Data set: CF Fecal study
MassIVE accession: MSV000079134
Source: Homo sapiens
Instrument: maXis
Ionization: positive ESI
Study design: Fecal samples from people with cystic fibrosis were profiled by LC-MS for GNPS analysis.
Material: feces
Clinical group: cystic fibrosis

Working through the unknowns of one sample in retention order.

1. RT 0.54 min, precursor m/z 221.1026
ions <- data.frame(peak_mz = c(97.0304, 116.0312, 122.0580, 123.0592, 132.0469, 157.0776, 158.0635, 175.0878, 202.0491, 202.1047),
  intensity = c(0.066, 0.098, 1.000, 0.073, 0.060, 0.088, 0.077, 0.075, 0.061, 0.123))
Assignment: Ranked ion formulas (unconfirmed): C9H17O6+ 0.15. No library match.

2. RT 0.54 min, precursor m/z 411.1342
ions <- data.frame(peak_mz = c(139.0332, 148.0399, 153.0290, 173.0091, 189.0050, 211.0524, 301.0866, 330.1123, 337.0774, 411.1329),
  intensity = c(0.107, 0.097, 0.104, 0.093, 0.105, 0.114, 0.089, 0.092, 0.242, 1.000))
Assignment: Low-mass fragments fit 153.0290 C6H5N2O3+. Formula: undetermined. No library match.

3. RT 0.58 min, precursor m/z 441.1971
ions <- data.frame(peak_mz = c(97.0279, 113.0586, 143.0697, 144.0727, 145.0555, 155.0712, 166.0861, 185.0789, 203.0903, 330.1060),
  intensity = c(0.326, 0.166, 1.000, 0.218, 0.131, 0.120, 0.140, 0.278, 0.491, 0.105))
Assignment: Best ion formula, uncertain: C18H33O12+.
Fragment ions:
- 97.0279: C5H5O2+
- 113.0586: C6H9O2+
- 143.0697: C7H11O3+
- 155.0712: C8H11O3+
- 203.0903: C9H15O5+

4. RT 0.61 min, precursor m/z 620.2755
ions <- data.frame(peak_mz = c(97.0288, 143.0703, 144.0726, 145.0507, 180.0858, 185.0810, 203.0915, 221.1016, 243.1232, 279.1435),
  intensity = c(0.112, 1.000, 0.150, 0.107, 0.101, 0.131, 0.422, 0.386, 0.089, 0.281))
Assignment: Likely formula C24H42O17 ([M+NH4]+, ion C24H46NO17+). This scan alone may not settle the call.
Fragment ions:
- 97.0288: C5H5O2+
- 143.0703: C7H11O3+
- 180.0858: C6H14NO5+
- 185.0810: C9H13O4+
- 203.0915: C9H15O5+
- 221.1016: C9H17O6+
- 243.1232: C12H19O5+
- 279.1435: C12H23O7+

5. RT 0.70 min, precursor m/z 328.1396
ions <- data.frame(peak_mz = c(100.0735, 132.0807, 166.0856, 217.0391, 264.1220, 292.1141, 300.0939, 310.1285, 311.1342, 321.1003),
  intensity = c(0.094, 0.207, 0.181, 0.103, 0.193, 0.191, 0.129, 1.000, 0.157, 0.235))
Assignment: Likely formula C15H21NO7 ([M+H]+, ion C15H22NO7+).
Fragment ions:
- 132.0807: C9H10N+
- 166.0856: C9H12NO2+
- 264.1220: C14H18NO4+ loss of CH2O2 + H2O
- 310.1285: C15H20NO6+ loss of H2O

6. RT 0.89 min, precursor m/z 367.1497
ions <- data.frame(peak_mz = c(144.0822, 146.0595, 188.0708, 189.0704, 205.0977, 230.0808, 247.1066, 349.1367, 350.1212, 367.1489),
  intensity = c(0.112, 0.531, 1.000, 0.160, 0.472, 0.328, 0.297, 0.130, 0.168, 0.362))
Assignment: [M+H]+ of C17H22N2O7; a weak lead is 1-beta-D-Glucopyranosyl-L-tryptophan, NC(Cc1cn(C2OC(CO)C(O)C(O)C2O)c2ccccc12)C(=O)O or something close to it.
Fragment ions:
- 146.0595: C9H8NO+
- 188.0708: C11H10NO2+
- 189.0704: C15H9+
- 205.0977: C11H13N2O2+
- 230.0808: C13H12NO3+
- 247.1066: C13H15N2O3+
- 349.1367: C17H21N2O6+ loss of H2O
- 350.1212: C17H20NO7+ loss of NH3
- 367.1489: precursor
Ranked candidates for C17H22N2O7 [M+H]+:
- Tryptophan 2-C-mannoside, NC(Cc1c(C2OC(CO)C(O)C(O)C2O)[nH]c2ccccc12)C(=O)O (0.29)
- 1-beta-D-Glucopyranosyl-L-tryptophan, NC(Cc1cn(C2OC(CO)C(O)C(O)C2O)c2ccccc12)C(=O)O (0.09)
- NC(Cc1c[nH]c2ccccc12)C(=O)OC1C(O)OC(CO)C(O)C1O (0.04)
- other (0.58)

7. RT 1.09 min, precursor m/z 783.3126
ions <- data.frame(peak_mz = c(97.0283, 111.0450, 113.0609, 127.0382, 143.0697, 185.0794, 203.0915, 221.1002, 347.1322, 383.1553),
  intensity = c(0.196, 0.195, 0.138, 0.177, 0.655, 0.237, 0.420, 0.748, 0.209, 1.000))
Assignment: Low-mass fragments fit 111.0450 C6H7O2+. Formula: undetermined. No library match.

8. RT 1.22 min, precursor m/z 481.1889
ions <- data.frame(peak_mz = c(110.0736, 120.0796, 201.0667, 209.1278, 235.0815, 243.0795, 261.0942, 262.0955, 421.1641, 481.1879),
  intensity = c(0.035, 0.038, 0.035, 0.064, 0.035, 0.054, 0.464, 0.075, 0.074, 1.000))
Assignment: Likely formula C18H34O13 ([M+Na]+, ion C18H34NaO13+).
Fragment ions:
- 235.0815: C9H15O7+
- 261.0942: C9H18NaO7+
- 481.1879: precursor

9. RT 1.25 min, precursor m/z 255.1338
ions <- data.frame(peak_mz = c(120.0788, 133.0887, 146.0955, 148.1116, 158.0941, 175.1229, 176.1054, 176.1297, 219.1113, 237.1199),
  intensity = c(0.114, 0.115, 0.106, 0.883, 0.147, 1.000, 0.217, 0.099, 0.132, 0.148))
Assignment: [M+H]+ of C12H18N2O4; best candidate, uncertain: pyrraline, NC(CCCCn1c(C=O)ccc1CO)C(=O)O. Class: Carboxylic acids and derivatives.
Fragment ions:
- 133.0887: C9H11N+•
- 146.0955: C10H12N+
- 148.1116: C10H14N+
- 175.1229: C11H15N2+ loss of CH4O4
- 176.1054: C11H14NO+ loss of CH5NO3
- 219.1113: C12H15N2O2+ loss of 2 H2O
Ranked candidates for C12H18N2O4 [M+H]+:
- pyrraline, NC(CCCCn1c(C=O)ccc1CO)C(=O)O (0.67)
- NC(CCCCc1cc(CO)[nH]c1C=O)C(=O)O (0.04)
- other (0.29)

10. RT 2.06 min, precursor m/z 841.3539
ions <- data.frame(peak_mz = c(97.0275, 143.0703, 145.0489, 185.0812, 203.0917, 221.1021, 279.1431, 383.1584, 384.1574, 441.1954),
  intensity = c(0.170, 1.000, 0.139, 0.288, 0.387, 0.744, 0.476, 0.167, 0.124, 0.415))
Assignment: Likely formula C33H60O24 ([M+H]+, ion C33H61O24+).
Fragment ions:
- 97.0275: C5H5O2+
- 143.0703: C7H11O3+
- 145.0489: C6H9O4+
- 185.0812: C9H13O4+
- 203.0917: C9H15O5+
- 221.1021: C9H17O6+
- 279.1431: C12H23O7+
- 384.1574: C22H24O6+•
- 441.1954: C18H33O12+

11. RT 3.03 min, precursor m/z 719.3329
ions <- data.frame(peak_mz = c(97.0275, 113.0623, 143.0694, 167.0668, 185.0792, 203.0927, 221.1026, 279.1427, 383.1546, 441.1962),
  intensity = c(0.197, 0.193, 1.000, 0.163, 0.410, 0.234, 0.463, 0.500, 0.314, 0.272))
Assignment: Formula: undetermined. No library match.

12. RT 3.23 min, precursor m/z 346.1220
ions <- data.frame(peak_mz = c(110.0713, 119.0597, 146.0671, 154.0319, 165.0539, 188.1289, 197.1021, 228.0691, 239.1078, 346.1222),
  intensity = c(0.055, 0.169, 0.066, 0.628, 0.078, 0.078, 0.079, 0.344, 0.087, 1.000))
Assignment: Likely formula C17H19N3O3S ([M+H]+, ion C17H20N3O3S+). Class: Benzimidazoles.
Fragment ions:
- 110.0713: C5H8N3+
- 119.0597: C7H7N2+
- 154.0319: C7H8NOS+
- 165.0539: C9H9O3+
- 228.0691: C10H14NO3S+
- 346.1222: precursor
Ranked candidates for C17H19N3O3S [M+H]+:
- Cc1c(OCC(O)CO)ccnc1CSc1nc2ccccc2[nH]1 (in silico) (0.20)
- other (0.80)

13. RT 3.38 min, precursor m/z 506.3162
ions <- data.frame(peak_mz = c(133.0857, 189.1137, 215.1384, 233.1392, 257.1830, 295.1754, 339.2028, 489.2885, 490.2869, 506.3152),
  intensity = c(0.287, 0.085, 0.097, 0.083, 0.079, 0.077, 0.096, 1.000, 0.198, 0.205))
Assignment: Precursor loses NH3 to 489.2885. Formula: undetermined. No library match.

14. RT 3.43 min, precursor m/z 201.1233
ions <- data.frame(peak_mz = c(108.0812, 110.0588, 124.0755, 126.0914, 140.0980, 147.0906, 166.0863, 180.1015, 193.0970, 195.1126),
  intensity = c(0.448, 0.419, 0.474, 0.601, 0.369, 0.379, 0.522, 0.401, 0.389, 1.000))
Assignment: Precursor loses H2O + NH3 to 166.0863, 3 H2O to 147.0906, C2H5NO2 to 126.0914, C3H9NO2 to 110.0588. Low-mass fragments fit 108.0812 C7H10N+. Formula: undetermined. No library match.

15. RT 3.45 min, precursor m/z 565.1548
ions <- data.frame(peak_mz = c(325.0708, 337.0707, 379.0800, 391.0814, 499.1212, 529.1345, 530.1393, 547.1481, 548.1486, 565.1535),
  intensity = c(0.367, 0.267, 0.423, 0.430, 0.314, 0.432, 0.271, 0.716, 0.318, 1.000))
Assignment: Best ion formula, uncertain: C26H29O14+. This spectrum alone may not be enough to confirm it.
Fragment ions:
- 325.0708: C18H13O6+
- 337.0707: C19H13O6+
- 499.1212: C25H23O11+ loss of CH6O3
- 529.1345: C26H25O12+ loss of 2 H2O
- 530.1393: C26H26O12+•
- 547.1481: C26H27O13+ loss of H2O
- 565.1535: precursor
Ranked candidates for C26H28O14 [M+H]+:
- Schaftoside, O=c1cc(-c2ccc(O)cc2)oc2c(C3OCC(O)C(O)C3O)c(O)c(C3OC(CO)C(O)C(O)C3O)c(O)c12 (0.15)
- Isoschaftoside, O=c1cc(-c2ccc(O)cc2)oc2c(C3OC(CO)C(O)C(O)C3O)c(O)c(C3OCC(O)C(O)C3O)c(O)c12 (0.09)
- O=c1c(C2OCC(O)C(O)C2O)c(-c2ccc(O)cc2)oc2cc(O)c(C3OC(CO)C(O)C(O)C3O)c(O)c12 (0.06)
- O=c1c(C2OCC(O)C(O)C2O)c(-c2ccc(O)cc2)oc2c(C3OC(CO)C(O)C(O)C3O)c(O)cc(O)c12 (0.04)
- O=c1c(C2OC(CO)C(O)C2O)c(-c2ccc(O)cc2)oc2c(C3OC(CO)C(O)C(O)C3O)c(O)cc(O)c12 (0.03)
- other (0.63)

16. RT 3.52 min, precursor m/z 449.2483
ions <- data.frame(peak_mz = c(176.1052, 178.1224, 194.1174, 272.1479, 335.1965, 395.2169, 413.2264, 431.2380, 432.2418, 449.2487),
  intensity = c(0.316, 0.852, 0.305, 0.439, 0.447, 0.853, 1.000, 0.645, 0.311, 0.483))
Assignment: Likely formula C20H36N2O9 ([M+H]+, ion C20H37N2O9+).
Fragment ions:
- 178.1224: C11H16NO+
- 194.1174: C11H16NO2+
- 272.1479: C13H22NO5+
- 335.1965: C18H27N2O4+
- 395.2169: C20H31N2O6+ loss of 3 H2O
- 413.2264: C20H33N2O7+ loss of 2 H2O
- 431.2380: C20H35N2O8+ loss of H2O
- 449.2487: precursor

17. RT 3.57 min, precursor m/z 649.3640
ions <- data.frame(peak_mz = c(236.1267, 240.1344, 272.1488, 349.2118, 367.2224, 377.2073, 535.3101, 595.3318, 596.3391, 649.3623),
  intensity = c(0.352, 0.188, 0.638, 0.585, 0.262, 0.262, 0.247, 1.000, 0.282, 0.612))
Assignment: Precursor loses 3 H2O to 595.3318. Formula: undetermined. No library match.

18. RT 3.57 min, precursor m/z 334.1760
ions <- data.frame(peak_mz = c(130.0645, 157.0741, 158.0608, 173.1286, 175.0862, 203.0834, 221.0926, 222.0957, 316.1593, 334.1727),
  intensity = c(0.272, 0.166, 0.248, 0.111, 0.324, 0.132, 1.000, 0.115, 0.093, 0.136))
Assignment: Best ion formula, uncertain: C17H24N3O4+.
Fragment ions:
- 130.0645: C9H8N+
- 158.0608: C10H8NO+
- 173.1286: C8H17N2O2+
- 175.0862: C10H11N2O+
- 221.0926: C11H13N2O3+
- 334.1727: precursor

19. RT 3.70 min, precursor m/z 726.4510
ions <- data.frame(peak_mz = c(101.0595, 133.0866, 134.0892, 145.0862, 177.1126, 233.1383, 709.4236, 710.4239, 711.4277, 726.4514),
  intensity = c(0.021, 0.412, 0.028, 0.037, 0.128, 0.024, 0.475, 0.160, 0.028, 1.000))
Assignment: Likely formula C31H64O17 ([M+NH4]+, ion C31H68NO17+).
Fragment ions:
- 101.0595: C5H9O2+
- 133.0866: C6H13O3+
- 145.0862: C7H13O3+
- 177.1126: C8H17O4+
- 233.1383: C11H21O5+
- 709.4236: C31H65O17+ loss of NH3
- 726.4514: precursor
Ranked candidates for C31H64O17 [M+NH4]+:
- OCCOCCOCCOCCOCCOCCOCCOCC(O)COCCOCCOCCOCCOCCOCCOCCO (in silico) (0.10)
- other (0.90)

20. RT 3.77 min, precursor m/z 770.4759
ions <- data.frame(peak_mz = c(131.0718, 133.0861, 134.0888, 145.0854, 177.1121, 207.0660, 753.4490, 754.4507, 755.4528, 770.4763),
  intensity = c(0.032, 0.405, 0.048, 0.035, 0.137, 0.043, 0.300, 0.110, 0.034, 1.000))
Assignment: Best ion formula, uncertain: C33H72NO18+.
Fragment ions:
- 133.0861: C6H13O3+
- 145.0854: C7H13O3+
- 177.1121: C8H17O4+
- 207.0660: C11H11O4+
- 753.4490: C33H69O18+ loss of NH3
- 770.4763: precursor

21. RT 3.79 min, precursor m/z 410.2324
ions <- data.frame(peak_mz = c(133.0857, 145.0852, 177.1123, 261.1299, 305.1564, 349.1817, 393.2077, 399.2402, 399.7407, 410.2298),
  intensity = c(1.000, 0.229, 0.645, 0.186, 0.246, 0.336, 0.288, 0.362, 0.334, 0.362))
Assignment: Precursor loses NH3 to 393.2077. Formula: undetermined. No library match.

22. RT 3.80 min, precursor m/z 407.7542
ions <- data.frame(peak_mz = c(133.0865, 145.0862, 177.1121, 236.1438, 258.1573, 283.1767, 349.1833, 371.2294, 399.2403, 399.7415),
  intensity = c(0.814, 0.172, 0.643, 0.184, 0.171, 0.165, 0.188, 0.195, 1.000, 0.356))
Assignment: Low-mass fragments fit 133.0865 C6H13O3+. Formula: undetermined. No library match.

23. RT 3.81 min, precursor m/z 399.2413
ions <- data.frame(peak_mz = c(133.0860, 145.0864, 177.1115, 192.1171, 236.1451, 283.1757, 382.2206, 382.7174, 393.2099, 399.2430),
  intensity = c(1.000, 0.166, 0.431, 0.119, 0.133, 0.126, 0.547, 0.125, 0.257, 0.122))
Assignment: Best ion formula, uncertain: C18H39O7S+.
Fragment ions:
- 133.0860: C6H13O3+
- 145.0864: C7H13O3+
- 177.1115: C8H17O4+
- 283.1757: C12H27O7+
- 399.2430: precursor
Ranked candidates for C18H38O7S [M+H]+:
- 2-[2-(2-dodecoxyethoxy)ethoxy]ethyl hydrogen sulfate, CCCCCCCCCCCCOCCOCCOCCOS(=O)(=O)O (0.39)
- other (0.61)

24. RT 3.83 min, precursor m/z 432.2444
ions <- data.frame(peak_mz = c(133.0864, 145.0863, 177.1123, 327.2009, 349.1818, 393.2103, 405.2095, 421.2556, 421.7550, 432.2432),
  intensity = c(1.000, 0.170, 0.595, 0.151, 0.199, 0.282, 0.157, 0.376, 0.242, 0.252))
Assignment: Low-mass fragments fit 145.0863 C7H13O3+, 133.0864 C6H13O3+. Formula: undetermined. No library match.

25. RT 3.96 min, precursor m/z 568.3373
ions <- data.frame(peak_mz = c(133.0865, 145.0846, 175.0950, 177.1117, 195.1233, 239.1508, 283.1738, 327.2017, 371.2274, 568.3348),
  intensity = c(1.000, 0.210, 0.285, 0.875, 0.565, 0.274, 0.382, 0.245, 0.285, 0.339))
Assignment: Low-mass fragments fit 133.0865 C6H13O3+. Ranked ion formulas (unconfirmed): C30H51NO7P+ 0.14. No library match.

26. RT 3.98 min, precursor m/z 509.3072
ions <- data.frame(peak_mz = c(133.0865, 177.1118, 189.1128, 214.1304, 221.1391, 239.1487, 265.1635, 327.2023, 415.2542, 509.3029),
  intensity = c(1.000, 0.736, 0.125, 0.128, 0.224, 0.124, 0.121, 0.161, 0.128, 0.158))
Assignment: Low-mass fragments fit 133.0865 C6H13O3+. Formula: undetermined. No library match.

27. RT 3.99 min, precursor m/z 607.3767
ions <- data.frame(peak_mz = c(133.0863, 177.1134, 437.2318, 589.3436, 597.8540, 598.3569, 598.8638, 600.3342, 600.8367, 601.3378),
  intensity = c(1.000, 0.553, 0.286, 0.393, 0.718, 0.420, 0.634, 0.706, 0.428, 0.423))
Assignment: Low-mass fragments fit 133.0863 C6H13O3+. Formula: undetermined. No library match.

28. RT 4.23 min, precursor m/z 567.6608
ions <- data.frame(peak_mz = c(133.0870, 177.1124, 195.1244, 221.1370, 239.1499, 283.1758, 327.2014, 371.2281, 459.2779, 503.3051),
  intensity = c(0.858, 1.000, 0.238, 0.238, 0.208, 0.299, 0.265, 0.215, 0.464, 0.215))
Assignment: Formula: undetermined. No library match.

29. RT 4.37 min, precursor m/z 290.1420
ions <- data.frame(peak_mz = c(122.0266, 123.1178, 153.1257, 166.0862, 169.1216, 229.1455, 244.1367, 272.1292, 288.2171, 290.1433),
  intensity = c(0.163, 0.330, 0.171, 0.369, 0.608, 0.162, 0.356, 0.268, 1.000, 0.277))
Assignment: Likely formula C13H23NO4S ([M+H]+, ion C13H24NO4S+).
Fragment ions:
- 122.0266: C3H8NO2S+
- 123.1178: C9H15+
- 166.0862: C9H12NO2+
- 169.1216: C10H17O2+
- 244.1367: C12H22NO2S+ loss of CH2O2
- 272.1292: C13H22NO3S+ loss of H2O
- 290.1433: precursor

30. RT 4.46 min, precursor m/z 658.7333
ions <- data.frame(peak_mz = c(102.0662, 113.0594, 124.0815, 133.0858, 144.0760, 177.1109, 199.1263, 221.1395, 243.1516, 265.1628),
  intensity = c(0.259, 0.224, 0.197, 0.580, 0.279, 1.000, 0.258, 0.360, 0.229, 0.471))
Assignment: Low-mass fragments fit 144.0760 C5H10N3O2+. Formula: undetermined. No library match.

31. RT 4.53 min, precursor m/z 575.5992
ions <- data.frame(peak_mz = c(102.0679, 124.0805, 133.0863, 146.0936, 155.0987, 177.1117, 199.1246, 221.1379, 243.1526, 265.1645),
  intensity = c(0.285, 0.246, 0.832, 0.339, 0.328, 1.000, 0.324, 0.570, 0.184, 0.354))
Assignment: Low-mass fragments fit 133.0863 C6H13O3+. Formula: undetermined. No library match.

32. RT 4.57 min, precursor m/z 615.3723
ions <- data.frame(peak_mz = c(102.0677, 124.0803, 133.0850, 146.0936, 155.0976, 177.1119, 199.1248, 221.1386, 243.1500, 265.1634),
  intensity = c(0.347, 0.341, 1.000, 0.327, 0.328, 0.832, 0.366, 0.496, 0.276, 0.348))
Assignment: Likely formula C32H54O11 ([M+H]+, ion C32H55O11+). Class: Steroids and steroid derivatives. This scan alone may not settle the call.
Fragment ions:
- 133.0850: C6H13O3+
- 177.1119: C8H17O4+
- 221.1386: C10H21O5+
- 265.1634: C12H25O6+

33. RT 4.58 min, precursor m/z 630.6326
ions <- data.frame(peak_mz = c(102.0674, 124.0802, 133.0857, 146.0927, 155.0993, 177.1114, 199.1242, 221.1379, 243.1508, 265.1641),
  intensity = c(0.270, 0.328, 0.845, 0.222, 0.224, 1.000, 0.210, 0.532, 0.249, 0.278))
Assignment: Formula: undetermined. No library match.

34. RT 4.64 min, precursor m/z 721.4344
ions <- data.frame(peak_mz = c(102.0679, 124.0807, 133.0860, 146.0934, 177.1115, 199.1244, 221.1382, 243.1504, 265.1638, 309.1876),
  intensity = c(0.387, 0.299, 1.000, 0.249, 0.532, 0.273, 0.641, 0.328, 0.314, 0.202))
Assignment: Best ion formula, uncertain: C36H65O14+.
Fragment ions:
- 133.0860: C6H13O3+
- 177.1115: C8H17O4+
- 221.1382: C10H21O5+
- 265.1638: C12H25O6+
